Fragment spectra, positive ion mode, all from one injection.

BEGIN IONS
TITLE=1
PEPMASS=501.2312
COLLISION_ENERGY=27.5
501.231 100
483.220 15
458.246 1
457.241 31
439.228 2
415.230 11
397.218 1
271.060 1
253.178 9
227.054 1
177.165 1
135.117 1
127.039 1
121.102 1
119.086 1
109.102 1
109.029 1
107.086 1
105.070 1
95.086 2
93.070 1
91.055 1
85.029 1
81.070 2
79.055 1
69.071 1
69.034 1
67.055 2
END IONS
Losses from the precursor: H2O to 483.220, CO2 to 457.241, C3H2O3 to 415.230. Tentative formulas, best first: C22H38NaO11+ (score 0.82, explains 80%). The first would be C22H38O11 as [M+Na]+. Under C22H38NaO11+: fragment formulas: 483.220 C22H36NaO10+, 457.241 C21H38NaO9+, 415.230 C19H36NaO8+, 271.060 C15H11O5+, 253.178 C13H26NaO3+, 121.102 C9H13+, 107.086 C8H11+, 105.070 C8H9+, 95.086 C7H11+, 93.070 C7H9+, 85.029 C4H5O2+, 81.070 C6H9+, 69.071 C5H9+, 67.055 C5H7+. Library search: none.

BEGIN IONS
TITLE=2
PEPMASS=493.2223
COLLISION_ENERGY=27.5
317.139 32 C18H21O5+
285.112 15 C17H17O4+
279.086 4
273.149 5 C17H21O3+
267.102 6 C17H15O3+
257.117 7 C16H17O3+
235.097 8 C13H15O4+
229.050 9 C13H9O4+
223.133 4 C13H19O3+
203.070 100 C12H11O3+
201.055 13 C12H9O3+
185.059 6 C12H9O2+
175.076 43 C11H11O2+
171.044 7 C11H7O2+
161.060 11 C10H9O2+
161.024 8 C9H5O3+
160.052 5
159.080 5 C11H11O+
147.081 10 C10H11O+
131.086 11 C10H11+
129.070 5 C10H9+
123.081 4 C8H11O+
121.065 5 C8H9O+
119.086 7 C9H11+
115.054 5 C9H7+
105.070 8 C8H9+
93.071 4
91.055 12 C7H7+
END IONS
Best ion formula, uncertain: C29H33O7+. (p = 0.60).

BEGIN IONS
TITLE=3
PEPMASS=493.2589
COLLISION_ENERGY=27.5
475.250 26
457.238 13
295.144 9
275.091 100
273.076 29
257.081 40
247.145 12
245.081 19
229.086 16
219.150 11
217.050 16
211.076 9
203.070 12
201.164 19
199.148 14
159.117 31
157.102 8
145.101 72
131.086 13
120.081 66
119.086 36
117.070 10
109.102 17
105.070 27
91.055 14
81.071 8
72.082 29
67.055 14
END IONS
Losses from the precursor: 2 H2O to 457.238. Low-mass fragments fit 159.117 C12H15+, 157.102 C12H13+, 145.101 C11H13+, 131.086 C10H11+, 120.081 C8H10N+, 119.086 C9H11+, 117.070 C9H9+, 109.102 C8H13+, 105.070 C8H9+, 91.055 C7H7+. Formula: undetermined. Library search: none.

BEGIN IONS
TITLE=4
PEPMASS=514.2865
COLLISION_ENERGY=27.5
309.169 8
285.170 100
267.159 47 C15H23O4+
211.133 6 C12H19O3+
193.122 85 C12H17O2+
175.112 17 C12H15O+
157.101 13 C12H13+
149.096 4 C10H13O+
147.117 8 C11H15+
131.086 6 C10H11+
129.070 7 C10H9+
121.102 5 C9H13+
119.086 8 C9H11+
111.081 11 C7H11O+
107.050 7 C7H7O+
105.070 9 C8H9+
97.029 4
95.050 28 C6H7O+
93.070 7 C7H9+
91.055 13 C7H7+
83.086 25 C6H11+
83.050 5 C5H7O+
81.071 9 C6H9+
81.034 92 C5H5O+
79.055 7 C6H7+
67.055 5 C5H7+
55.055 5 C4H7+
53.039 4 C4H5+
END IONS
C22H44NO12+; most likely C22H40O12 as [M+NH4]+. No structure assigned. (p = 0.96).

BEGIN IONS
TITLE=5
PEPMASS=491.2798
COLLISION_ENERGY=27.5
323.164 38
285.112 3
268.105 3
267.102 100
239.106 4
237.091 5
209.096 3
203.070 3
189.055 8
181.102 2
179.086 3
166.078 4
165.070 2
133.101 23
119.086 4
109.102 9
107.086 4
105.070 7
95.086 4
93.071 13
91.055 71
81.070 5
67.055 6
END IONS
Low-mass fragments fit 133.101 C10H13+, 109.102 C8H13+, 105.070 C8H9+. Formula: undetermined. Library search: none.

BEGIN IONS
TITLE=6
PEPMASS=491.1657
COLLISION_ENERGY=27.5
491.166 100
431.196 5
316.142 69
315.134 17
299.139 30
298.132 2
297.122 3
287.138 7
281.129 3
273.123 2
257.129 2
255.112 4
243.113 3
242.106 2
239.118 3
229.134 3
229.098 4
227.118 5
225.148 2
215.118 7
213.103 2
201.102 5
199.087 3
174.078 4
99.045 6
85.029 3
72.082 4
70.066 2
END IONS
Reads as metal adduct ion. (p = 0.52).

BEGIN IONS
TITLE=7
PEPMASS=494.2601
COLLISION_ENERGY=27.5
211.169 100 C13H23O2+
193.159 6 C13H21O+
175.148 10 C13H19+
167.144 4 C11H19O+
153.127 16 C10H17O+
149.133 8 C11H17+
135.117 24 C10H15+
133.102 4 C10H13+
127.039 3
123.117 5 C9H15+
121.101 4
119.086 7 C9H11+
109.102 19 C8H13+
107.086 12 C8H11+
105.070 4
99.081 6 C6H11O+
99.044 3
97.029 3
95.086 8 C7H11+
93.070 9 C7H9+
85.065 8 C5H9O+
85.029 7 C4H5O2+
81.071 5 C6H9+
81.034 3
71.050 6 C4H7O+
69.071 5 C5H9+
69.034 4
67.055 3
END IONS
C22H40NO11+; most likely C22H36O11 as [M+NH4]+. No structure assigned. (p = 0.87).

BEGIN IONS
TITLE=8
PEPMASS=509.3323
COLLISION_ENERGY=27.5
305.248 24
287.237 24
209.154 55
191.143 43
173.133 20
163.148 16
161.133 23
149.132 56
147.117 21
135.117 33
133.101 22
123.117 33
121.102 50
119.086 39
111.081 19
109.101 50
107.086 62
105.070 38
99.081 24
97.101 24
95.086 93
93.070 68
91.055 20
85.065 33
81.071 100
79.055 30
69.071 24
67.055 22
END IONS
Low-mass fragments fit 173.133 C13H17+, 163.148 C12H19+, 161.133 C12H17+, 149.132 C11H17+, 147.117 C11H15+, 135.117 C10H15+, 133.101 C10H13+, 123.117 C9H15+, 121.102 C9H13+, 119.086 C9H11+, 111.081 C7H11O+, 109.101 C8H13+, 107.086 C8H11+, 105.070 C8H9+, 99.081 C6H11O+, 97.101 C7H13+, 95.086 C7H11+, 93.070 C7H9+, 91.055 C7H7+, 79.055 C6H7+. Formula: undetermined. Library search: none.

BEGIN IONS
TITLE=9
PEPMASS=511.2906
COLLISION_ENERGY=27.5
335.258 41 C21H35O3+
261.222 41 C18H29O+
173.133 16 C13H17+
149.132 18 C11H17+
145.101 19 C11H13+
141.018 25 C6H5O4+
135.117 27 C10H15+
133.101 20 C10H13+
131.086 26 C10H11+
121.102 27 C9H13+
119.086 26 C9H11+
113.024 21 C5H5O3+
109.102 41 C8H13+
107.086 42 C8H11+
105.070 33 C8H9+
97.029 23 C5H5O2+
95.086 83 C7H11+
93.071 84 C7H9+
91.055 48 C7H7+
85.029 50 C4H5O2+
81.071 100 C6H9+
79.055 67 C6H7+
73.029 27 C3H5O2+
71.014 22 C3H3O2+
69.071 20 C5H9+
67.055 99 C5H7+
57.034 28 C3H5O+
55.055 22 C4H7+
END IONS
Best ion formula, uncertain: C27H43O9+. (p = 0.81).

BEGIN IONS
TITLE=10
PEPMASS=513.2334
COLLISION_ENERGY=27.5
265.180 87 C16H25O3+
247.169 100 C16H23O2+
205.159 18 C14H21O+
177.091 17 C11H13O2+
165.128 63 C11H17O+
159.029 19 C6H7O5+
145.050 18 C6H9O4+
135.117 20 C10H15+
135.081 17 C9H11O+
127.039 56 C6H7O3+
119.086 17 C9H11+
109.102 15 C8H13+
109.065 17 C7H9O+
109.029 36 C6H5O2+
107.086 21 C8H11+
105.070 20 C8H9+
105.018 17 C3H5O4+
97.029 26 C5H5O2+
95.086 18 C7H11+
95.050 35 C6H7O+
93.070 18 C7H9+
87.008 25 C3H3O3+
85.029 70 C4H5O2+
83.050 21 C5H7O+
81.071 21 C6H9+
81.034 41 C5H5O+
69.034 41 C4H5O+
55.055 17 C4H7+
END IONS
Best ion formula, uncertain: C25H37O11+. (p = 0.57).

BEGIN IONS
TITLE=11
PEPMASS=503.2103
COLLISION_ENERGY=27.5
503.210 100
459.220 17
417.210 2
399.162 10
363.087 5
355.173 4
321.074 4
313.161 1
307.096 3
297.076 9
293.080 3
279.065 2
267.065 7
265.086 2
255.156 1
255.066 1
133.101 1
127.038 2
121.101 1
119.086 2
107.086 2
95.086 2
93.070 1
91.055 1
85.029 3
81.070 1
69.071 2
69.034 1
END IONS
Losses from the precursor: CO2 to 459.220, C3H2O3 to 417.210. Low-mass fragments fit 133.101 C10H13+, 121.101 C9H13+, 119.086 C9H11+, 107.086 C8H11+, 95.086 C7H11+, 93.070 C7H9+, 91.055 C7H7+, 81.070 C6H9+. Formula: undetermined. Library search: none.

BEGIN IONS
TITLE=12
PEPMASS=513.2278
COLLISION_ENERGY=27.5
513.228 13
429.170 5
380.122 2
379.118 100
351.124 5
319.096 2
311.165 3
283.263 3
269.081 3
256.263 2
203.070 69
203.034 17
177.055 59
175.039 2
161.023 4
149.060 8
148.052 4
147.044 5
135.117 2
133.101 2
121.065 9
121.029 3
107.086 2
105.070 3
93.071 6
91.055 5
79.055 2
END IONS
Tentative formulas, best first: C32H33O6+ (score 0.82, explains 91%). Under C32H33O6+: main product ions: 429.170 C27H25O5+, 379.118 C22H19O6+, 351.124 C21H19O5+, 203.070 C12H11O3+, 203.034 C11H7O4+, 177.055 C10H9O3+, 149.060 C9H9O2+, 147.044 C9H7O2+, 121.065 C8H9O+, 93.071 C7H9+, 91.055 C7H7+. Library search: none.

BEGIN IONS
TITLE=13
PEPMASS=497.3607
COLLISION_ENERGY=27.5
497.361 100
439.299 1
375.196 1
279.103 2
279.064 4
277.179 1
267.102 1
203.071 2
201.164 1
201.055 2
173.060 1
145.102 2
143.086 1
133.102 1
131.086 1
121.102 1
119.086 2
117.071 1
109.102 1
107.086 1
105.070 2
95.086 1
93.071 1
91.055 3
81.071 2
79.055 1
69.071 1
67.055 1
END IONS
Low-mass fragments fit 145.102 C11H13+, 143.086 C11H11+, 133.102 C10H13+, 119.086 C9H11+, 107.086 C8H11+, 105.070 C8H9+, 91.055 C7H7+. Formula: undetermined. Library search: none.

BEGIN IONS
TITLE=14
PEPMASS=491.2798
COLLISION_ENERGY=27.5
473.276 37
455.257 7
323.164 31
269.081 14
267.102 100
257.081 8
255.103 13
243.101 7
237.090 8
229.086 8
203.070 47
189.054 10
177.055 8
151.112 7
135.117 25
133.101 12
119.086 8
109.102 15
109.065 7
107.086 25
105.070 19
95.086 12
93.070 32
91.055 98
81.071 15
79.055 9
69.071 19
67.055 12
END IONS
Low-mass fragments fit 151.112 C10H15O+, 135.117 C10H15+, 133.101 C10H13+, 119.086 C9H11+, 109.102 C8H13+, 109.065 C7H9O+, 107.086 C8H11+, 105.070 C8H9+, 95.086 C7H11+, 93.070 C7H9+. Formula: undetermined. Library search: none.

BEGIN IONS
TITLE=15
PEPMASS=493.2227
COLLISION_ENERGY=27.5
493.220 6 precursor
461.197 15 C28H29O6+
381.133 10 C22H21O6+
317.139 16 C18H21O5+
259.132 9
259.097 9 C15H15O4+
257.080 10 C15H13O4+
243.102 23 C15H15O3+
229.086 21 C14H13O3+
227.107 5 C15H15O2+
211.075 6 C14H11O2+
203.070 100 C12H11O3+
201.091 8 C13H13O2+
179.071 6 C10H11O3+
175.076 20 C11H11O2+
173.096 5 C12H13O+
161.060 9 C10H9O2+
161.023 8 C9H5O3+
159.081 6 C11H11O+
153.055 6 C8H9O3+
147.080 7 C10H11O+
131.086 9 C10H11+
121.065 7 C8H9O+
119.086 11 C9H11+
105.070 10 C8H9+
91.055 11 C7H7+
81.071 20 C6H9+
79.055 10 C6H7+
END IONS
Best ion formula, uncertain: C29H33O7+. (p = 0.57).

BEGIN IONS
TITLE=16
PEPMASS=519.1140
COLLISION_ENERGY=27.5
272.064 2
271.060 100 C15H11O5+
243.065 3
215.070 6 C13H11O3+
153.018 6 C7H5O4+
149.024 2
END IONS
[M+H]+ of C24H22O13; probably O=C(O)CC(=O)OCC1OC(Oc2cc(O)c3c(=O)cc(-c4ccc(O)cc4)oc3c2)C(O)C(O)C1O or a near isomer. (p = 0.83).

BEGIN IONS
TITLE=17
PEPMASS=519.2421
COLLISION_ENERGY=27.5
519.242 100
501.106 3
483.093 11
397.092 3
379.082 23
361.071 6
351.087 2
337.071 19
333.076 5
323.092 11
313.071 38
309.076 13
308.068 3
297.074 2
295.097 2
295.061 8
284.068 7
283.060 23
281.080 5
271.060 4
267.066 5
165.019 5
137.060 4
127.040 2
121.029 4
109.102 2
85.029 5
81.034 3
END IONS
Low-mass fragments fit 137.060 C8H9O2+, 127.040 C6H7O3+, 109.102 C8H13+. Formula: undetermined. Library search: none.

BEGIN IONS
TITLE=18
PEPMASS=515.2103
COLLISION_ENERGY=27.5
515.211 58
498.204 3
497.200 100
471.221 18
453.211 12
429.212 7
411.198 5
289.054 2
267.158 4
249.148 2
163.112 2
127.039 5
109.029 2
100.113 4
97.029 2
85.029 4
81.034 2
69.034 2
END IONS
Losses from the precursor: H2O to 497.200, CO2 to 471.221. Tentative formulas, best first: C22H36NaO12+ (score 0.87, explains 70%). The first would be C22H36O12 as [M+Na]+. Under C22H36NaO12+: fragment formulas: 497.200 C22H34NaO11+, 471.221 C21H36NaO10+, 453.211 C21H34NaO9+, 429.212 C21H33O9+, 127.039 C6H7O3+, 85.029 C4H5O2+. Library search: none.

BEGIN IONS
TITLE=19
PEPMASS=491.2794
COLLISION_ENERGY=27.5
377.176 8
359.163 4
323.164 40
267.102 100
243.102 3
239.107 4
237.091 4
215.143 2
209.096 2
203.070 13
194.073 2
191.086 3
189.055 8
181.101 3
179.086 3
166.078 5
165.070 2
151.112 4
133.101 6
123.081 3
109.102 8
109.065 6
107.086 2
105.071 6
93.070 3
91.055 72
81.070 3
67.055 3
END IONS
Tentative formulas, best first: C31H39O5+ (score 0.84, explains 90%). Under C31H39O5+: assigned ions: 377.176 C24H25O4+, 323.164 C21H23O3+, 267.102 C17H15O3+, 239.107 C16H15O2+, 237.091 C16H13O2+, 203.070 C12H11O3+, 189.055 C11H9O3+, 133.101 C10H13+, 109.102 C8H13+, 109.065 C7H9O+, 105.071 C8H9+, 91.055 C7H7+. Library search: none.

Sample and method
Species named by the depositors: Amorpha fruticosa
MS platform: Q Exactive
Study: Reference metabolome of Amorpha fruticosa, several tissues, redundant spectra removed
